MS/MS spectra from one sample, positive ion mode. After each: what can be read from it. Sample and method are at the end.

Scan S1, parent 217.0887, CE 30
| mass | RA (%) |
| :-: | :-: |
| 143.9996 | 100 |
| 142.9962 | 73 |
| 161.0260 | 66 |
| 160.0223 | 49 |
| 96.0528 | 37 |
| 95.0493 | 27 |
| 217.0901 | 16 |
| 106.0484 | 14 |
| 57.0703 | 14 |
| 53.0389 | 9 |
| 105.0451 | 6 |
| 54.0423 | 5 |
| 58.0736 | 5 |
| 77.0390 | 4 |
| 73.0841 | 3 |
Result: Likely magnesium adduct ion: MgC4H16N3O4Na+. (p = 0.55). Retention time: 14.3 min.

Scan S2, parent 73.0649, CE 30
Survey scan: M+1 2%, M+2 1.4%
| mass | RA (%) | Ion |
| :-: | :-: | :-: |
| 55.0546 | 100 | C4H7+ |
| 73.0649 | 22 | precursor |
| 53.0390 | 2 |  |
Result: Likely formula C4H8O ([M+H]+, ion C4H9O+). (p = 0.95). Retention time: 14.2 min.
Candidates for C4H8O [M+H]+, with the chance of each: Butanone, CCC(C)=O, p=0.47; 2-methylpropanal, CC(C)C=O, p=0.11; none of these, p=0.42

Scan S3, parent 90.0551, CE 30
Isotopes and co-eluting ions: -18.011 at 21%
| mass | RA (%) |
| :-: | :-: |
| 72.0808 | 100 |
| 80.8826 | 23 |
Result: The ion is C3H8NO2+. This scan alone may not settle the call. Much of the strong signal is not assigned to this ion. Retention time: 14.3 min.

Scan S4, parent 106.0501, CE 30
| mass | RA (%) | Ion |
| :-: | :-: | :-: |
| 60.0447 | 100 | C2H6NO+ |
| 64.9275 | 47 |  |
| 88.0393 | 8 | C3H6NO2+ |
| 55.9773 | 5 |  |
Result: [M+H]+ of C3H7NO3; best candidate, uncertain: SERINE, NC(CO)C(=O)O. Class: Carboxylic acids and derivatives. (p = 0.61). Retention time: 14.2 min.
Candidates for C3H7NO3 [M+H]+, with the chance of each: SERINE, NC(CO)C(=O)O, p=0.61; none of these, p=0.39

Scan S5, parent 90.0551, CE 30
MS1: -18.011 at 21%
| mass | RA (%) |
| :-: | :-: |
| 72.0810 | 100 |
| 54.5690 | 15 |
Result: The ion is C3H8NO2+. This scan alone may not settle the call. Much of the strong signal is not assigned to this ion. Retention time: 14.2 min.

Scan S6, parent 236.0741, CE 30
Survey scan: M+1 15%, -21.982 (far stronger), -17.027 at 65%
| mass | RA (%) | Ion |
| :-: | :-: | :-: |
| 219.0472 | 100 | C12H11O2S+ |
| 219.6744 | 12 |  |
| 141.0004 | 10 | C6H5O2S+ |
| 79.1774 | 10 |  |
| 91.6554 | 9 |  |
| 90.6161 | 8 |  |
| 135.6175 | 8 |  |
| 131.7242 | 7 |  |
| 218.0041 | 7 |  |
| 58.2216 | 7 |  |
Result: The ion is C12H14NO2S+. (p = 0.92). Retention time: 14.2 min.

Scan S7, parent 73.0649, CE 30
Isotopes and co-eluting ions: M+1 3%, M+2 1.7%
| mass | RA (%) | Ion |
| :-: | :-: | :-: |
| 55.0546 | 100 | C4H7+ |
| 73.0649 | 26 | precursor |
| 53.0392 | 5 |  |
Result: Likely formula C4H8O ([M+H]+, ion C4H9O+). Class: Organooxygen compounds. (p = 0.95). Retention time: 14.1 min.
Candidates for C4H8O [M+H]+, with the chance of each: Butanone, CCC(C)=O, p=0.47; 2-methylpropanal, CC(C)C=O, p=0.11; none of these, p=0.42

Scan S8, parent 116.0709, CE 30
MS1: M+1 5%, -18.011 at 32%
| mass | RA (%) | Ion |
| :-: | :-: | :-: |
| 70.0653 | 100 | C4H8N+ |
| 116.0705 | 20 | precursor |
| 76.7852 | 4 |  |
| 76.7799 | 3 |  |
Result: [M+H]+ of C5H9NO2; best candidate, uncertain: Proline, O=C(O)C1CCCN1. This scan alone may not settle the call. (p = 0.68). Retention time: 14.2 min.
Candidates for C5H9NO2 [M+H]+, with the chance of each: Proline, O=C(O)C1CCCN1, p=0.68; 2-(prop-1-enylamino)acetic acid, CC=CNCC(=O)O, p=0.07; none of these, p=0.25

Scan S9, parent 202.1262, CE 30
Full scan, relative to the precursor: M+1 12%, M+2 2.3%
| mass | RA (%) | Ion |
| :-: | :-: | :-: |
| 202.1262 | 100 | precursor |
| 138.1279 | 39 | C9H16N+ (*CCCCCCCCC#N) |
| 93.0701 | 17 | C7H9+ |
| 178.9597 | 13 |  |
| 114.9563 | 11 |  |
| 132.9665 | 8 |  |
| 65.0058 | 7 | CH5OS+ |
| 82.0650 | 6 | C5H8N+ (*CCCCC#N) |
| 121.1012 | 6 | C9H13+ |
| 96.0806 | 5 | C6H10N+ (*CCCCCC#N) |
| 79.0541 | 4 | C6H7+ |
| 81.0699 | 4 | C6H9+ |
| 95.0854 | 2 | C7H11+ |
| 55.0543 | 2 | C4H7+ |
| 67.0546 | 1 |  |
| 196.9717 | 1 |  |
| 56.0498 | 1 |  |
Result: Likely 9-methanesulfinylnonanenitrile, C[S+]([O-])CCCCCCCCC#N (C10H19NOS, [M+H]+). (p = 0.78). Retention time: 14.2 min.
Candidates for C10H19NOS [M+H]+, with the chance of each: 9-methanesulfinylnonanenitrile, C[S+]([O-])CCCCCCCCC#N, p=0.78; none of these, p=0.22

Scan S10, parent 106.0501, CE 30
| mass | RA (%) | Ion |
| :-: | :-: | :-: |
| 60.0447 | 100 | C2H6NO+ |
| 64.9277 | 39 |  |
| 88.0395 | 21 | C3H6NO2+ |
| 59.6808 | 6 |  |
| 68.2013 | 5 |  |
| 77.7788 | 5 |  |
| 65.6338 | 5 |  |
| 61.6478 | 5 |  |
Result: [M+H]+ of C3H7NO3; best candidate, uncertain: SERINE, NC(CO)C(=O)O. Class: Carboxylic acids and derivatives. (p = 0.62). Retention time: 14.3 min.
Candidates for C3H7NO3 [M+H]+, with the chance of each: SERINE, NC(CO)C(=O)O, p=0.62; none of these, p=0.38

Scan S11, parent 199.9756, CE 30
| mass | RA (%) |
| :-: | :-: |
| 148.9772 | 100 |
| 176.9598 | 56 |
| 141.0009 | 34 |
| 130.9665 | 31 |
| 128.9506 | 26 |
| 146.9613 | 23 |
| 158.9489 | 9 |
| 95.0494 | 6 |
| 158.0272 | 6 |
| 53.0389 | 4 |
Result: Reads as inorganic or metal-containing ion. (p = 0.80). Retention time: 14.2 min.

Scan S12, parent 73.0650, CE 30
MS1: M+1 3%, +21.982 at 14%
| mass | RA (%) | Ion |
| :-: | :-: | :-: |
| 55.0546 | 100 | C4H7+ |
| 73.0650 | 24 | precursor |
| 53.0390 | 3 |  |
Result: The ion is C4H9O+. (p = 1.00). Retention time: 14.3 min.
Candidates for C4H8O [M+H]+, with the chance of each: 2-methylpropanal, CC(C)C=O, p=0.14; Butanone, CCC(C)=O, p=0.08; Butanal, CCCC=O, p=0.04; none of these, p=0.74

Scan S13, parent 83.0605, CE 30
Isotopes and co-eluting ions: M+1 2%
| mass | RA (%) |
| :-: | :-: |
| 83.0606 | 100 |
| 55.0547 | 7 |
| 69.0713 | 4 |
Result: The ion is C4H7N2+. This scan alone may not settle the call. Retention time: 14.2 min.

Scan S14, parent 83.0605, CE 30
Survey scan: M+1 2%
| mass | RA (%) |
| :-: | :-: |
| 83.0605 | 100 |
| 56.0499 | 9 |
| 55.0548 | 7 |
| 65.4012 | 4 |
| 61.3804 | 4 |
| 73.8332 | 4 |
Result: Likely formula C4H6N2 ([M+H]+, ion C4H7N2+). Retention time: 14.1 min.

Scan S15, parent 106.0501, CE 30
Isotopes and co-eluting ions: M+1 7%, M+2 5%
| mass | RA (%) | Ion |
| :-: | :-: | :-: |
| 60.0447 | 100 | C2H6NO+ |
| 64.9275 | 44 |  |
| 50.1145 | 6 |  |
| 50.6796 | 5 |  |
Result: [M+H]+ of C3H7NO3; best candidate, uncertain: SERINE, NC(CO)C(=O)O. Class: Carboxylic acids and derivatives. (p = 0.60). Retention time: 14.2 min.
Candidates for C3H7NO3 [M+H]+, with the chance of each: SERINE, NC(CO)C(=O)O, p=0.60; none of these, p=0.40

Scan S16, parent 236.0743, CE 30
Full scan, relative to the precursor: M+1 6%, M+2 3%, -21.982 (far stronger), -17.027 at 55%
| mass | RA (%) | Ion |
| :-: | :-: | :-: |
| 219.0476 | 100 | C12H11O2S+ |
| 141.0007 | 15 | C6H5O2S+ |
| 55.4676 | 7 |  |
| 184.5612 | 7 |  |
| 173.1367 | 7 |  |
| 141.2832 | 6 |  |
Result: The ion is C12H14NO2S+. (p = 0.94). Retention time: 14.3 min.

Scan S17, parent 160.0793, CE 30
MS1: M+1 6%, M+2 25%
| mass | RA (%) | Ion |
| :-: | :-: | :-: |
| 95.0493 | 100 | C6H7O+ |
| 142.9960 | 72 |  |
| 96.0809 | 52 | C6H10N+ |
| 105.0450 | 43 |  |
| 160.0788 | 41 | precursor |
| 53.0390 | 26 | C4H5+ |
| 69.0700 | 15 | C5H9+ |
| 67.0544 | 12 | C5H7+ |
| 77.0390 | 11 | C6H5+ |
| 65.0059 | 11 | CH5OS+ |
| 115.0579 | 9 | C6H11S+ |
| 79.0544 | 8 | C6H7+ |
| 61.0110 | 7 | C2H5S+ |
| 97.0562 | 4 |  |
| 107.0522 | 2 |  |
Result: [M+H]+ of C7H13NOS; best candidate, uncertain: 6-methylsulfinylhexanenitrile, C[S+]([O-])CCCCCC#N. (p = 0.52). Retention time: 14.3 min.
Candidates for C7H13NOS [M+H]+, with the chance of each: 6-methylsulfinylhexanenitrile, C[S+]([O-])CCCCCC#N, p=0.52; 6-(methylthio)hexanenitrile oxide, CSCCCCCC#[N+][O-], p=0.07; none of these, p=0.41

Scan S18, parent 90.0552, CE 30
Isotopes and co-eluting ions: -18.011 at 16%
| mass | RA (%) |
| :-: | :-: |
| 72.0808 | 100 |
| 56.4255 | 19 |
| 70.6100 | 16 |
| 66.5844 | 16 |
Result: The ion is C3H8NO2+. This scan alone may not settle the call. Much of the strong signal is not assigned to this ion. Retention time: 14.3 min.

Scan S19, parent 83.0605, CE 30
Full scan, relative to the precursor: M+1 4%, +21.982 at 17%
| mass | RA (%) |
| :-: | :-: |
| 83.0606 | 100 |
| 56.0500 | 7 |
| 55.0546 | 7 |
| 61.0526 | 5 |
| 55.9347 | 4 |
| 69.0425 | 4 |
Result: Likely formula C4H6N2 ([M+H]+, ion C4H7N2+). Retention time: 14.3 min.

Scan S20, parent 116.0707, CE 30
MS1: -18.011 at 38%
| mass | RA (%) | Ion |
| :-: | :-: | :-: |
| 70.0653 | 100 | C4H8N+ |
| 116.0709 | 30 | precursor |
| 98.0966 | 4 |  |
| 56.9671 | 4 |  |
Result: Likely formula C5H9NO2 ([M+H]+, ion C5H10NO2+). Class: Carboxylic acids and derivatives. (p = 0.78). Retention time: 14.2 min.
Candidates for C5H9NO2 [M+H]+, with the chance of each: Proline, O=C(O)C1CCCN1, p=0.36; none of these, p=0.64

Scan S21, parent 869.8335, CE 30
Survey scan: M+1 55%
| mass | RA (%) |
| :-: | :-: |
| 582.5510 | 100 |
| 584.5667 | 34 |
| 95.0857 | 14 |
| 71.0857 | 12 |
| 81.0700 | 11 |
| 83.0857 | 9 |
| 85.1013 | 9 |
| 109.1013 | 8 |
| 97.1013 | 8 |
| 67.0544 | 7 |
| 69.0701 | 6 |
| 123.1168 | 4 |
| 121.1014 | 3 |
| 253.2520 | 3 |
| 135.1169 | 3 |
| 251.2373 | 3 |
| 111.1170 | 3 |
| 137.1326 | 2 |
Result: By mass alone: 109.1013 C8H13+, 97.1013 C7H13+, 95.0857 C7H11+, 85.1013 C6H13+, 83.0857 C6H11+, 81.0700 C6H9+, 71.0857 C5H11+, 69.0701 C5H9+, 67.0544 C5H7+. Formula: undetermined. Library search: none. Retention time: 14.1 min.

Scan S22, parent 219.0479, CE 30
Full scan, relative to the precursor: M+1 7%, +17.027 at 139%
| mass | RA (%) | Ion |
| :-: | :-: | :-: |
| 141.0006 | 100 | C6H5O2S+ (*S(=O)(=O)c1ccccc1) |
| 219.0477 | 98 | precursor |
| 95.0494 | 58 | C6H7O+ |
| 105.0450 | 33 |  |
| 53.0390 | 18 | C4H5+ |
| 217.2142 | 8 |  |
| 77.0389 | 5 | C6H5+ phenyl |
Result: Likely Diphenylsulfone, O=S(=O)(c1ccccc1)c1ccccc1 (C12H10O2S, [M+H]+). Class: Benzene and substituted derivatives. (p = 0.90). Retention time: 14.2 min.
Candidates for C12H10O2S [M+H]+, with the chance of each: Diphenylsulfone, O=S(=O)(c1ccccc1)c1ccccc1, p=0.90; none of these, p=0.10

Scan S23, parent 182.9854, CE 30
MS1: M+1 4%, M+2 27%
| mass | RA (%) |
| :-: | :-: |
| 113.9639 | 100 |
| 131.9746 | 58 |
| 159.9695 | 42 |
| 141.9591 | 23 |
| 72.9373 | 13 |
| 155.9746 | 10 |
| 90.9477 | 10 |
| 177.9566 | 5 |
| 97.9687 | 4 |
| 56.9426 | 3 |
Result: Reads as inorganic or metal-containing ion. (p = 0.80). Retention time: 14.3 min.

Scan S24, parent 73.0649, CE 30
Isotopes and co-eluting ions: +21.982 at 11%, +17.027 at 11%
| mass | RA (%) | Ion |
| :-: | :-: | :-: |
| 55.0546 | 100 | C4H7+ |
| 73.0649 | 21 | precursor |
| 53.0391 | 3 |  |
| 53.5416 | 2 |  |
Result: Likely formula C4H8O ([M+H]+, ion C4H9O+). (p = 0.84). Retention time: 14.3 min.
Candidates for C4H8O [M+H]+, with the chance of each: 2-methylpropanal, CC(C)C=O, p=0.19; Butanone, CCC(C)=O, p=0.09; Cyclobutanol, OC1CCC1, p=0.07; Butanal, CCCC=O, p=0.07; Tetrahydrofuran, C1CCOC1, p=0.05; none of these, p=0.53

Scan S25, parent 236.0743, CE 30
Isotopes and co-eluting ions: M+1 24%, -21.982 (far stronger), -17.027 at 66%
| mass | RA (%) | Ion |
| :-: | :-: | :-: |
| 219.0479 | 100 | C12H11O2S+ |
| 216.6679 | 52 |  |
| 216.6901 | 16 |  |
| 192.9969 | 15 |  |
| 95.0490 | 14 | C6H7O+ |
| 106.8376 | 12 |  |
Result: The ion is C12H14NO2S+. (p = 0.92). Retention time: 14.2 min.

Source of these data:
Organism or sample type: Arabidopsis thaliana
Acquired on: Thermo Q Exactive HF hybrid Orbitrap
Method: HILIC amide, positive mode
Material: plant tissue
Data set: Arabidopsis Nit1 knockout metabolomics
Repository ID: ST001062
